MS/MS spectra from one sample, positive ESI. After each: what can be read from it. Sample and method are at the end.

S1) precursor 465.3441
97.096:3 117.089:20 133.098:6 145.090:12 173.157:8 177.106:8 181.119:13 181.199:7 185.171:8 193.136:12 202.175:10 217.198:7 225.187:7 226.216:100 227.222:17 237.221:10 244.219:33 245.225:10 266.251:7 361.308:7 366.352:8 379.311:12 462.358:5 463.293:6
Tentative composition C23H50N2O5P+. Elutes at 9.1 min.
Assigned peaks: m/z 226.216 C14H28NO+; m/z 237.221 C16H29O+

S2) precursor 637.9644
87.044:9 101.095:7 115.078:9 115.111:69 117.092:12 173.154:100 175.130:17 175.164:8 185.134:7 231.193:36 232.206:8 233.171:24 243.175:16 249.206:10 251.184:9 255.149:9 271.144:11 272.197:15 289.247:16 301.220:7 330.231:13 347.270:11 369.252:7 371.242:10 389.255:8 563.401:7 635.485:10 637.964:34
By mass alone: 173.154 C10H21O2+, 87.044 C4H7O2+. Elutes at 9.1 min.

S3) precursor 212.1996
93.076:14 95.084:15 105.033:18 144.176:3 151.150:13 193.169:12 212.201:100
Tentative composition C13H26NO+. This scan alone may not settle the call. Elutes at 4.9 min.

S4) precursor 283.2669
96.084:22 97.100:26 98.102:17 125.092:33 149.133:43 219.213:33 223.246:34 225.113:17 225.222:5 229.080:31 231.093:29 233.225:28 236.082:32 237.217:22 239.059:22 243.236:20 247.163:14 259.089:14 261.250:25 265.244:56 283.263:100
Precursor loses C2H4O2 to 223.246. Elutes at 1.5 min.

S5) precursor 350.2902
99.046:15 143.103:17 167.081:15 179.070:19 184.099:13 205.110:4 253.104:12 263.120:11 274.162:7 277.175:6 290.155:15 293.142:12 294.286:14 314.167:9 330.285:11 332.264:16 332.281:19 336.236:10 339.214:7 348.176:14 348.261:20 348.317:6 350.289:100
Tentative composition C18H40NO5+. This ion alone may not settle the call. Elutes at 4.7 min.

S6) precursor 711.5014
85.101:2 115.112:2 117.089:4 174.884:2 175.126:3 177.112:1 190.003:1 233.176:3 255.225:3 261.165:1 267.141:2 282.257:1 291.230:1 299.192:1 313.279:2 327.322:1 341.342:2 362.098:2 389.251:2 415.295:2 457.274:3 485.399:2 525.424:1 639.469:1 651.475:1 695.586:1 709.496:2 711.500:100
By mass alone: 115.112 C7H15O+, 85.101 C6H13+. Elutes at 8.8 min.

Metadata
Organism: Homo sapiens
MS platform: maXis
Preparation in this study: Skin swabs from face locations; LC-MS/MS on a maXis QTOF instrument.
Time: day 14, 4 hours after use
Material: facial skin swab
Treatment: Colgate facial cleanser
Data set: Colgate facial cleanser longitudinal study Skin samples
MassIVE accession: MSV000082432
